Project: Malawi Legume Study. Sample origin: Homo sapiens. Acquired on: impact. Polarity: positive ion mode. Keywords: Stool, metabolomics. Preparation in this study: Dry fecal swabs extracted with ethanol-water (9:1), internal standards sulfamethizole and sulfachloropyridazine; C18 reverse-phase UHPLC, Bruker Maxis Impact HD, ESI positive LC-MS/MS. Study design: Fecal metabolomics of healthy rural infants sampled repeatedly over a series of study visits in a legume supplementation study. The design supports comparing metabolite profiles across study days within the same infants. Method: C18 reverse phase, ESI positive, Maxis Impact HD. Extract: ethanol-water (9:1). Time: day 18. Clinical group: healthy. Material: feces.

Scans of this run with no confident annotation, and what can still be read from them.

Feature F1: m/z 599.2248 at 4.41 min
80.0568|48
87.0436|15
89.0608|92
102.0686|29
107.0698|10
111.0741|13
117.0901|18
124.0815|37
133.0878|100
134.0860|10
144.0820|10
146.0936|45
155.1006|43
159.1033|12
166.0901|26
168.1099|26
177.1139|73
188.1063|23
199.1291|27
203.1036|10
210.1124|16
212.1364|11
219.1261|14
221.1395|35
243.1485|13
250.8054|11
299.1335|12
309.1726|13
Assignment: Low-mass fragments fit 144.0820 C10H10N+, 107.0698 C4H11O3+, 89.0608 C4H9O2+, 87.0436 C4H7O2+. Commonly read as 89.0608 (polyethylene glycol unit), though other structures fit.

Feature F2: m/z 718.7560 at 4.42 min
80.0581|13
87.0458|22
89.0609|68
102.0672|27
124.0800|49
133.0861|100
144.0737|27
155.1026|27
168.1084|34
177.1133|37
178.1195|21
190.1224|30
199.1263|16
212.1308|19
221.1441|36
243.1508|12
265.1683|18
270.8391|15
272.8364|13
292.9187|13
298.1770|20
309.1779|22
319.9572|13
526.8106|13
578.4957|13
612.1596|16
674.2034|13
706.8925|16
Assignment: Low-mass fragments fit 89.0609 C4H9O2+, 87.0458 C4H7O2+. Commonly read as 89.0609 (polyethylene glycol unit), though other structures fit.

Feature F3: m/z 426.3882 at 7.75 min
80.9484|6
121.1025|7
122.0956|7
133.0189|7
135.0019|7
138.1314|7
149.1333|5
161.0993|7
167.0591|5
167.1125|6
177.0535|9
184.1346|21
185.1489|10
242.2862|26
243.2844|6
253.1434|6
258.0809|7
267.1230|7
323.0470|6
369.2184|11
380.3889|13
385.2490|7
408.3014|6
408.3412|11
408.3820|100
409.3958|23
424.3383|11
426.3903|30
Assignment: Low-mass fragments fit 149.1333 C11H17+, 121.1025 C9H13+.
